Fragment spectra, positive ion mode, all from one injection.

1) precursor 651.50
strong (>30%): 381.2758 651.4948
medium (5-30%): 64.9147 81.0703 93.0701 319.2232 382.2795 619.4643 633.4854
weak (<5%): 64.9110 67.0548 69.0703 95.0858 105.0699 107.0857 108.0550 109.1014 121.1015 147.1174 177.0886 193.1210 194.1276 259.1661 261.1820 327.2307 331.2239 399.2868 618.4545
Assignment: By mass alone: 147.1174 C11H15+, 109.1014 C8H13+, 107.0857 C8H11+, 105.0699 C8H9+, 95.0858 C7H11+, 93.0701 C7H9+, 81.0703 C6H9+, 69.0703 C5H9+. Observed at 461 s.

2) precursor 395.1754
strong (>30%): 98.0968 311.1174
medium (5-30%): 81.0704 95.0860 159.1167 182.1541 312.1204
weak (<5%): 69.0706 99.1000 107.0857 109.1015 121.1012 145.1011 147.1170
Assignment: By mass alone: 159.1167 C12H15+, 98.0968 C6H12N+, 95.0860 C7H11+, 81.0704 C6H9+. Observed at 462 s.

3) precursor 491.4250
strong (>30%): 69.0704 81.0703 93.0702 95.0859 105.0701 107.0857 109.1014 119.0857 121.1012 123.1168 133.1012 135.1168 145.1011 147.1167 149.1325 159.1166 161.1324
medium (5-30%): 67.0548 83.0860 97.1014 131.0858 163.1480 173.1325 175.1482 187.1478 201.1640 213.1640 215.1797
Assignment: By mass alone: 173.1325 C13H17+, 163.1480 C12H19+, 161.1324 C12H17+, 159.1166 C12H15+, 149.1325 C11H17+, 147.1167 C11H15+, 145.1011 C11H13+, 133.1012 C10H13+, 131.0858 C10H11+, 123.1168 C9H15+, 119.0857 C9H11+, 109.1014 C8H13+, 107.0857 C8H11+, 105.0701 C8H9+, 97.1014 C7H13+, 95.0859 C7H11+, 93.0702 C7H9+, 83.0860 C6H11+, 81.0703 C6H9+, 67.0548 C5H7+. Observed at 459 s.

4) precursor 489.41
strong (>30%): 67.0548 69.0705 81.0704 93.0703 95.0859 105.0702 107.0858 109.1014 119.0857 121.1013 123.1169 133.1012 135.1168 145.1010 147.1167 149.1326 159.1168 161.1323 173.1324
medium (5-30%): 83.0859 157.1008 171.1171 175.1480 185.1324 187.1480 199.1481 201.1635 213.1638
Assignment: By mass alone: 173.1324 C13H17+, 171.1171 C13H15+, 161.1323 C12H17+, 159.1168 C12H15+, 149.1326 C11H17+, 147.1167 C11H15+, 145.1010 C11H13+, 133.1012 C10H13+, 123.1169 C9H15+, 119.0857 C9H11+, 109.1014 C8H13+, 107.0858 C8H11+, 105.0702 C8H9+, 95.0859 C7H11+, 93.0703 C7H9+, 83.0859 C6H11+, 81.0704 C6H9+. Observed at 461 s.

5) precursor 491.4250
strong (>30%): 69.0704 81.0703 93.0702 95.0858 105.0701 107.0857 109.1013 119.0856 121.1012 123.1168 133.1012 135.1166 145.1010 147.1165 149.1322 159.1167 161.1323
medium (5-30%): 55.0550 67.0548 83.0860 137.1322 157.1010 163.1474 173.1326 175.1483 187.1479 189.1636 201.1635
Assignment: By mass alone: 173.1326 C13H17+, 161.1323 C12H17+, 159.1167 C12H15+, 157.1010 C12H13+, 149.1322 C11H17+, 147.1165 C11H15+, 145.1010 C11H13+, 137.1322 C10H17+, 133.1012 C10H13+, 123.1168 C9H15+, 119.0856 C9H11+, 109.1013 C8H13+, 107.0857 C8H11+, 105.0701 C8H9+, 95.0858 C7H11+, 93.0702 C7H9+, 83.0860 C6H11+, 81.0703 C6H9+, 67.0548 C5H7+. Observed at 463 s.

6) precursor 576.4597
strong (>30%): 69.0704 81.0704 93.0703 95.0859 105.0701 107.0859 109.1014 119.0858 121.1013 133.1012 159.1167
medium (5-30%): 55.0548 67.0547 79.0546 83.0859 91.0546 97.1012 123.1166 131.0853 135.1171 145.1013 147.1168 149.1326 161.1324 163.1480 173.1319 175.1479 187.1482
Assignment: By mass alone: 163.1480 C12H19+, 161.1324 C12H17+, 159.1167 C12H15+, 149.1326 C11H17+, 147.1168 C11H15+, 145.1013 C11H13+, 133.1012 C10H13+, 131.0853 C10H11+, 123.1166 C9H15+, 119.0858 C9H11+, 109.1014 C8H13+, 107.0859 C8H11+, 105.0701 C8H9+, 97.1012 C7H13+, 95.0859 C7H11+, 93.0703 C7H9+, 91.0546 C7H7+, 83.0859 C6H11+, 81.0704 C6H9+, 79.0546 C6H7+, 69.0704 C5H9+, 67.0547 C5H7+. Observed at 459 s.

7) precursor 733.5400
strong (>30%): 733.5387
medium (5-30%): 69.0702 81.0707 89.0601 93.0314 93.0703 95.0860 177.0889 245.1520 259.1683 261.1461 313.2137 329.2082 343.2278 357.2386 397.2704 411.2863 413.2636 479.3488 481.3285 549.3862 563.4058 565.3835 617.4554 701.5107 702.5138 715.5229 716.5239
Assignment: By mass alone: 95.0860 C7H11+, 93.0703 C7H9+, 89.0601 C4H9O2+, 69.0702 C5H9+. Observed at 462 s.

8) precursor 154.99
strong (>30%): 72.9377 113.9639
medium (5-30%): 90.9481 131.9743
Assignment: Reads as inorganic or metal-containing ion. Estimated probability 0.80. Observed at 463 s.

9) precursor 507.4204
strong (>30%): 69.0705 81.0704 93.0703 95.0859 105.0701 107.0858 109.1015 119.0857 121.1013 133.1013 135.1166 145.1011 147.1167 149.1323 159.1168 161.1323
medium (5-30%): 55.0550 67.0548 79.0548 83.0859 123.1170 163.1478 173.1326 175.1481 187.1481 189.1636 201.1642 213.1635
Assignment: By mass alone: 173.1326 C13H17+, 163.1478 C12H19+, 161.1323 C12H17+, 159.1168 C12H15+, 149.1323 C11H17+, 147.1167 C11H15+, 145.1011 C11H13+, 133.1013 C10H13+, 123.1170 C9H15+, 119.0857 C9H11+, 109.1015 C8H13+, 107.0858 C8H11+, 105.0701 C8H9+, 95.0859 C7H11+, 93.0703 C7H9+, 83.0859 C6H11+, 81.0704 C6H9+, 79.0548 C6H7+. Observed at 459 s.

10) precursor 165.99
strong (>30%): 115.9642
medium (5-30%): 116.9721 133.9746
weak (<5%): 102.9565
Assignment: Reads as inorganic or metal-containing ion. Estimated probability 0.80. Observed at 463 s.

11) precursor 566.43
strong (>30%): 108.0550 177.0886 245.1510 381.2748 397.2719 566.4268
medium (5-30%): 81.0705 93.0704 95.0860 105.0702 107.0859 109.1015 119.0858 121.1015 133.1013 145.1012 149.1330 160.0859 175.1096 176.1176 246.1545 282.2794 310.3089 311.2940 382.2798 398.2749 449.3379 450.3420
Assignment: By mass alone: 149.1330 C11H17+, 145.1012 C11H13+, 133.1013 C10H13+, 119.0858 C9H11+, 109.1015 C8H13+, 107.0859 C8H11+, 105.0702 C8H9+, 95.0860 C7H11+, 93.0704 C7H9+. Observed at 459 s.

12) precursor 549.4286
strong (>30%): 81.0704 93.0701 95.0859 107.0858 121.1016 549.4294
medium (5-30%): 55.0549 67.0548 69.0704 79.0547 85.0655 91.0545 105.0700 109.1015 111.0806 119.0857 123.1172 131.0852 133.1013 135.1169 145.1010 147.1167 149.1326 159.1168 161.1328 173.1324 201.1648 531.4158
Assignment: By mass alone: 173.1324 C13H17+, 161.1328 C12H17+, 159.1168 C12H15+, 149.1326 C11H17+, 147.1167 C11H15+, 145.1010 C11H13+, 133.1013 C10H13+, 131.0852 C10H11+, 123.1172 C9H15+, 119.0857 C9H11+, 111.0806 C7H11O+, 109.1015 C8H13+, 107.0858 C8H11+, 105.0700 C8H9+, 95.0859 C7H11+, 93.0701 C7H9+, 91.0545 C7H7+, 81.0704 C6H9+, 79.0547 C6H7+, 69.0704 C5H9+, 67.0548 C5H7+. Observed at 460 s.

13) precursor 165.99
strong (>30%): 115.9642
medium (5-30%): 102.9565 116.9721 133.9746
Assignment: Reads as inorganic or metal-containing ion. Estimated probability 0.80. Observed at 460 s.

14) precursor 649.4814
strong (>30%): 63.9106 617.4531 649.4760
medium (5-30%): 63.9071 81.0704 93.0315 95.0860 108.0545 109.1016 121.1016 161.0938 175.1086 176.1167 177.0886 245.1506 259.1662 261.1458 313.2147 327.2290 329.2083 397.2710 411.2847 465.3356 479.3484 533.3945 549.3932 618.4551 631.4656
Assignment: By mass alone: 109.1016 C8H13+, 95.0860 C7H11+, 81.0704 C6H9+. Observed at 460 s.

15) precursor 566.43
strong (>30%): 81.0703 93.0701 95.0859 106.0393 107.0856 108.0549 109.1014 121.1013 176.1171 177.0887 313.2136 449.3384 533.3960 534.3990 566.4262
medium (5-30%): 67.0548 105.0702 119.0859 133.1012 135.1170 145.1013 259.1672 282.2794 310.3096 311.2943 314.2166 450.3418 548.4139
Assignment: By mass alone: 145.1013 C11H13+, 133.1012 C10H13+, 119.0859 C9H11+, 109.1014 C8H13+, 107.0856 C8H11+, 105.0702 C8H9+, 95.0859 C7H11+, 93.0701 C7H9+, 81.0703 C6H9+. Observed at 462 s.

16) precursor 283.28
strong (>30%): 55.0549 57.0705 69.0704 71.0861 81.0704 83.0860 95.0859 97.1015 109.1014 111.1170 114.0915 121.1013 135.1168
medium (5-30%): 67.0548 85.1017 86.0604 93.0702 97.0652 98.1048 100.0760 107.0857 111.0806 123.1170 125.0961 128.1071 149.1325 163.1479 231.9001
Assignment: By mass alone: 83.0860 C6H11+, 81.0704 C6H9+. Observed at 460 s.

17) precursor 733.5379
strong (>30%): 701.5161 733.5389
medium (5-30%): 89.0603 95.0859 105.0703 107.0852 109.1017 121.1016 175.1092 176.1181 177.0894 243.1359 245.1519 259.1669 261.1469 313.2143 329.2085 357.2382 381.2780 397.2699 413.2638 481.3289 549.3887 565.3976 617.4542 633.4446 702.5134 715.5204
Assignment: By mass alone: 109.1017 C8H13+, 107.0852 C8H11+, 105.0703 C8H9+, 95.0859 C7H11+. Observed at 459 s.

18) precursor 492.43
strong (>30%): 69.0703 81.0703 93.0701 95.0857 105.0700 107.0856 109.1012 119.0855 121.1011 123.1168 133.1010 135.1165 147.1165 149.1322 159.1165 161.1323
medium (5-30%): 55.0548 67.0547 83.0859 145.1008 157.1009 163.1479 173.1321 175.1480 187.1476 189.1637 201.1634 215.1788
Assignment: By mass alone: 163.1479 C12H19+, 161.1323 C12H17+, 159.1165 C12H15+, 157.1009 C12H13+, 149.1322 C11H17+, 145.1008 C11H13+, 133.1010 C10H13+, 123.1168 C9H15+, 119.0855 C9H11+, 109.1012 C8H13+, 107.0856 C8H11+, 105.0700 C8H9+, 95.0857 C7H11+, 93.0701 C7H9+, 83.0859 C6H11+, 81.0703 C6H9+, 69.0703 C5H9+, 67.0547 C5H7+. Observed at 461 s.

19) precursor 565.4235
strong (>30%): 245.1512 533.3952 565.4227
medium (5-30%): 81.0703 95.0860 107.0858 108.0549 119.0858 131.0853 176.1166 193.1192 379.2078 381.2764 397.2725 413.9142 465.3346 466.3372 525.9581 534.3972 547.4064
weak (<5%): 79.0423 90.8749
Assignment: By mass alone: 131.0853 C10H11+, 119.0858 C9H11+, 107.0858 C8H11+, 95.0860 C7H11+, 81.0703 C6H9+. Observed at 460 s.

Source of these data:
Species: Euphorbiaceae
Acquired on: Q-Exactive Plus
Preparation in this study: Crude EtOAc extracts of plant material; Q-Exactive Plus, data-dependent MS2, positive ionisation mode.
Material: plant crude extract
Extract: ethyl acetate
Setting: New Caledonia
Method: Q-Exactive Plus, ddMS2, positive mode
Project: New Caledonian Euphorbiaceae part1
Accession: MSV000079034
